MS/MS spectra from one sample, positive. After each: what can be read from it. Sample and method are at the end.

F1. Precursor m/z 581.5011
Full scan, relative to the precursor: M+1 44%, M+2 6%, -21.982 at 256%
mz=300.952 int=28
mz=302.245 int=999 C18H33NNaO+
mz=303.249 int=36
Tentative composition C36H66N2NaO2+. A better scan would help confirm this. Confidence 0.87. It comes off at 9.2 min. Energy setting: 40.

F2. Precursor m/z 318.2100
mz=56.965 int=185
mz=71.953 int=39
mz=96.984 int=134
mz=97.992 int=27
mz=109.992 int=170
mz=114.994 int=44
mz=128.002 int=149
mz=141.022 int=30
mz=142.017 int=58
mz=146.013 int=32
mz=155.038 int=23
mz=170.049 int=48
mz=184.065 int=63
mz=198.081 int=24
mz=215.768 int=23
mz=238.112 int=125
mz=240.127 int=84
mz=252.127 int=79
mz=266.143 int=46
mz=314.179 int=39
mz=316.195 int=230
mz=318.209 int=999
Likely calcium adduct ion: CaC18H32NO+. Confidence 0.88. The spectrum may be mixed. It comes off at 9.2 min. Energy setting: 40.

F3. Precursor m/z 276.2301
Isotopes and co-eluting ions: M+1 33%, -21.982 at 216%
mz=55.055 int=49 C4H7+
mz=67.055 int=71 C5H7+
mz=69.070 int=53 C5H9+
mz=79.055 int=173 C6H7+ (loss of C10H24NNaO)
mz=81.070 int=91 C6H9+ (loss of C10H22NNaO)
mz=83.086 int=26 C6H11+ (loss of C10H20NNaO)
mz=91.055 int=63 C7H7+ (loss of C9H24NNaO)
mz=93.070 int=310 C7H9+ (loss of C9H22NNaO)
mz=95.086 int=77 C7H11+ (loss of C9H20NNaO)
mz=105.070 int=45 C8H9+ (loss of C8H22NNaO)
mz=107.086 int=156 C8H11+ (loss of C8H20NNaO)
mz=109.101 int=23 C8H13+ (loss of C8H18NNaO)
mz=119.085 int=27 C9H11+ (loss of C7H20NNaO)
mz=121.101 int=194 C9H13+ (loss of C7H18NNaO)
mz=133.101 int=42 C10H13+ (loss of C6H18NNaO)
mz=135.117 int=141 C10H15+ (loss of C6H16NNaO)
mz=145.101 int=20
mz=147.117 int=27 C11H15+ (loss of C5H16NNaO)
mz=149.132 int=50 C11H17+ (loss of C5H14NNaO)
mz=235.169 int=20
mz=259.206 int=25
mz=276.230 int=999 C16H31NNaO+ (precursor)
A weak lead: FA 16:1 amide, C16H31NO, [M+Na]+. Another ion of the same compound would help confirm this. Confidence 0.70. It comes off at 9.2 min. Energy setting: 40.

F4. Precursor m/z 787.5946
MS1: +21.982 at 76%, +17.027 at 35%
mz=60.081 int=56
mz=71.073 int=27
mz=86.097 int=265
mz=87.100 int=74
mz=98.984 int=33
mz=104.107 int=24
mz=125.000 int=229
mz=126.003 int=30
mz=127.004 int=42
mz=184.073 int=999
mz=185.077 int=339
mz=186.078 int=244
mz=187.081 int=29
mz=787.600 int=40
Fragments with one fitting formula: 86.097 C5H12N+, 60.081 C3H10N+. Formula: undetermined. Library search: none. It comes off at 9.2 min. Energy setting: 40.

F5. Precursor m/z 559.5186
mz=55.055 int=112 C4H7+
mz=67.055 int=99 C5H7+
mz=69.070 int=131 C5H9+
mz=81.070 int=165 C6H9+
mz=83.086 int=76 C6H11+
mz=86.097 int=286 C5H12N+
mz=95.086 int=158 C7H11+
mz=97.102 int=61 C7H13+
mz=104.107 int=999 C5H14NO+
mz=105.111 int=191
mz=109.101 int=90 C8H13+
mz=184.073 int=61
mz=245.227 int=103 C18H29+
mz=263.237 int=229 C18H31O+
mz=280.148 int=84
mz=280.263 int=163
mz=319.194 int=71
mz=320.198 int=65
mz=455.688 int=72
mz=500.225 int=248
mz=501.224 int=64
mz=559.515 int=137 C36H67N2O2+ (precursor)
A weak lead: FA 18:2 amide, C18H33NO, [2M+H]+. Another ion of the same compound would help confirm this. Confidence 0.61. The spectrum may be mixed. It comes off at 9.2 min. Energy setting: 40.

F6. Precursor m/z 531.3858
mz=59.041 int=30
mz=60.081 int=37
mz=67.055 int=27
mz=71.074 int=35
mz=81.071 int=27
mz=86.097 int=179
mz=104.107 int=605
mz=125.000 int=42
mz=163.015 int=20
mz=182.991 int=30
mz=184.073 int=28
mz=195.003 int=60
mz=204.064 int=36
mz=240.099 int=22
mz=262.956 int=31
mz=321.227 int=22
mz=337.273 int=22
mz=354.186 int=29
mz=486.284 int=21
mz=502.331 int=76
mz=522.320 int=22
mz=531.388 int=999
Fragments with one fitting formula: 104.107 C5H14NO+, 86.097 C5H12N+, 60.081 C3H10N+. Formula: undetermined. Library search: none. The spectrum may be mixed. It comes off at 9.2 min. Energy setting: 40.

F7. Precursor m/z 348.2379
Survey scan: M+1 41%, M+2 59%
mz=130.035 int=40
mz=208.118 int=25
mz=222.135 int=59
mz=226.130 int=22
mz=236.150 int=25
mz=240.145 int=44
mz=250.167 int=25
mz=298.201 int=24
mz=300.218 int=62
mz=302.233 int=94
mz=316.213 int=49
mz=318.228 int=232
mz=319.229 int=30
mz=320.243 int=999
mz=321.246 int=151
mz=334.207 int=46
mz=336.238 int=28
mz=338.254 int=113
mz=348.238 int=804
Losses from the precursor: CO to 320.243, CH2O to 318.228. Tentative formulas, best first: C17H34NO6+ (72% of fragment height). The first would be C17H33NO6 as [M+H]+. Under C17H34NO6+: assigned ions: 320.243 C16H34NO5+, 318.228 C16H32NO5+, 316.213 C16H30NO5+, 302.233 C16H32NO4+, 300.218 C16H30NO4+, 240.145 C9H22NO6+, 222.135 C9H20NO5+. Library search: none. It comes off at 9.2 min. Energy setting: 40.

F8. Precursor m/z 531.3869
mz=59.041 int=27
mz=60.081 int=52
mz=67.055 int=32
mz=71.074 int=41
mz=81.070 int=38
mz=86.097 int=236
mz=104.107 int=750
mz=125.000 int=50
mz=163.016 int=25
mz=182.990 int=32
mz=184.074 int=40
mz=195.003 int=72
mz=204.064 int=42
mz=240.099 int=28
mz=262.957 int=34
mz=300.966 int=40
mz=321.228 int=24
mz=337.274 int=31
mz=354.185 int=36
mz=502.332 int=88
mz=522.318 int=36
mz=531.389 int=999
Fragments with one fitting formula: 104.107 C5H14NO+, 86.097 C5H12N+, 81.070 C6H9+, 60.081 C3H10N+. Formula: undetermined. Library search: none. The spectrum may be mixed. It comes off at 9.2 min. Energy setting: 40.

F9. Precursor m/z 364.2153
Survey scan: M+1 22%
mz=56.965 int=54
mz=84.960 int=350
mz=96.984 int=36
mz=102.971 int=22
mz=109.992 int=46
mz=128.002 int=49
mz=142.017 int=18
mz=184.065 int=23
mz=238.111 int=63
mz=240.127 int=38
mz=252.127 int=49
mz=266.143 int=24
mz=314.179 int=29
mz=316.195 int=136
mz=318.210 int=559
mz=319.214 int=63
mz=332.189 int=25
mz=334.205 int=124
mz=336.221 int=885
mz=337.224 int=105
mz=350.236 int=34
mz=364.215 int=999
Likely calcium adduct ion: CaC16H37N2O2Cl+. Confidence 0.59. It comes off at 9.2 min. Energy setting: 40.

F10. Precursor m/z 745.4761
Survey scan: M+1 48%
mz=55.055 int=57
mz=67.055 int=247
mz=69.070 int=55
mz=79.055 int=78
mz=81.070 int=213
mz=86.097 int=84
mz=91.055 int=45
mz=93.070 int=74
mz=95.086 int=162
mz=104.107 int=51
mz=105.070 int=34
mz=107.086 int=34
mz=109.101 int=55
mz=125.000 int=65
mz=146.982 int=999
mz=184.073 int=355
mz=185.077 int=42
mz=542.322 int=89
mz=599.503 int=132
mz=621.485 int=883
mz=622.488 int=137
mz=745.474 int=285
Fragments with one fitting formula: 109.101 C8H13+, 104.107 C5H14NO+, 95.086 C7H11+, 93.070 C7H9+, 86.097 C5H12N+, 81.070 C6H9+, 79.055 C6H7+, 69.070 C5H9+, 67.055 C5H7+, 55.055 C4H7+. Formula: undetermined. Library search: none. It comes off at 9.2 min. Energy setting: 40.

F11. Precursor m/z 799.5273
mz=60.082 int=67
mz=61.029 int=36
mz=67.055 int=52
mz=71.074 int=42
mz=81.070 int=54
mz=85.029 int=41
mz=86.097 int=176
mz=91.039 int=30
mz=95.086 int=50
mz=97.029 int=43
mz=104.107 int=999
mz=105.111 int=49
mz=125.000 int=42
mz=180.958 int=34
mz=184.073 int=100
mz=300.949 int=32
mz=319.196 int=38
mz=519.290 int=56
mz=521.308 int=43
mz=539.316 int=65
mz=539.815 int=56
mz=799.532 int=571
Fragments with one fitting formula: 104.107 C5H14NO+, 86.097 C5H12N+, 81.070 C6H9+, 67.055 C5H7+, 60.082 C3H10N+. Formula: undetermined. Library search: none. The spectrum may be mixed. It comes off at 9.2 min. Energy setting: 40.

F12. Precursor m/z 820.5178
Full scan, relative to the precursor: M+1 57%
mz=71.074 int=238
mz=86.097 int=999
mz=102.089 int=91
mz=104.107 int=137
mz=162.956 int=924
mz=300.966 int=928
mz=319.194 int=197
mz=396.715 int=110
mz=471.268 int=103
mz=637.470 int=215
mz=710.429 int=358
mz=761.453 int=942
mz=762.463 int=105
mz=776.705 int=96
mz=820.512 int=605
Fragments with one fitting formula: 104.107 C5H14NO+, 86.097 C5H12N+. Formula: undetermined. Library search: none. It comes off at 9.2 min. Energy setting: 40.

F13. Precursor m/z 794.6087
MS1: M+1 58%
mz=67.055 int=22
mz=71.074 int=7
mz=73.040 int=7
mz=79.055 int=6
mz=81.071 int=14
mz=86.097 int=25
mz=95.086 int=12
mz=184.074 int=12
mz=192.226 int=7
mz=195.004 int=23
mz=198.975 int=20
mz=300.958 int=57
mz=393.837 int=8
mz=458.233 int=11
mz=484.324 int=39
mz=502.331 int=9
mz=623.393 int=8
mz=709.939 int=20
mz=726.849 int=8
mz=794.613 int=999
Fragments with one fitting formula: 95.086 C7H11+, 86.097 C5H12N+, 81.071 C6H9+, 79.055 C6H7+, 73.040 C2H5N2O+, 67.055 C5H7+. Formula: undetermined. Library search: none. It comes off at 9.2 min. Energy setting: 40.

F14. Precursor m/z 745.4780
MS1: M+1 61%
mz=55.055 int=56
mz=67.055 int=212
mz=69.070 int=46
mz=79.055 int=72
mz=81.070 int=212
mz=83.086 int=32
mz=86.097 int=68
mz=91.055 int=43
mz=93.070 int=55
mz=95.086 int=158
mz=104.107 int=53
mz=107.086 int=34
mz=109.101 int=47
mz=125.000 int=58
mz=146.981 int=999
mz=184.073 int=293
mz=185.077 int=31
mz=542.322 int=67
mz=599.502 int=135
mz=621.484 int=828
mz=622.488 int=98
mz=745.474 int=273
Fragments with one fitting formula: 104.107 C5H14NO+, 95.086 C7H11+, 93.070 C7H9+, 86.097 C5H12N+, 81.070 C6H9+, 79.055 C6H7+, 67.055 C5H7+, 55.055 C4H7+. Formula: undetermined. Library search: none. It comes off at 9.2 min. Energy setting: 40.

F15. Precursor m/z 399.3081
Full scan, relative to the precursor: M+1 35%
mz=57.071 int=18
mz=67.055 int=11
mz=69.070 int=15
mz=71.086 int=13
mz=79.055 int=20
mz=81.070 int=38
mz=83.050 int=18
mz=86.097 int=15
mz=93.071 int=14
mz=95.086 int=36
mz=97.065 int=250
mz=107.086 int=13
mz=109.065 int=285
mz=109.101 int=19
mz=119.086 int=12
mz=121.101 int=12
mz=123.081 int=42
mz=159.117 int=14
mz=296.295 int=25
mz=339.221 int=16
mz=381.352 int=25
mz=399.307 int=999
Fragments with one fitting formula: 123.081 C8H11O+, 109.101 C8H13+, 109.065 C7H9O+, 97.065 C6H9O+, 95.086 C7H11+, 86.097 C5H12N+, 83.050 C5H7O+, 81.070 C6H9+, 79.055 C6H7+, 69.070 C5H9+, 57.071 C4H9+. Formula: undetermined. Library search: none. It comes off at 9.2 min. Energy setting: 40.

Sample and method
Organism: Triticum aestivum
Mass spectrometer: Thermo Q Exactive HF-X Orbitrap
Strain: Zhoumai 22
Extract: 80% methanol
Method: positive polarity, C18
Material: grain
Run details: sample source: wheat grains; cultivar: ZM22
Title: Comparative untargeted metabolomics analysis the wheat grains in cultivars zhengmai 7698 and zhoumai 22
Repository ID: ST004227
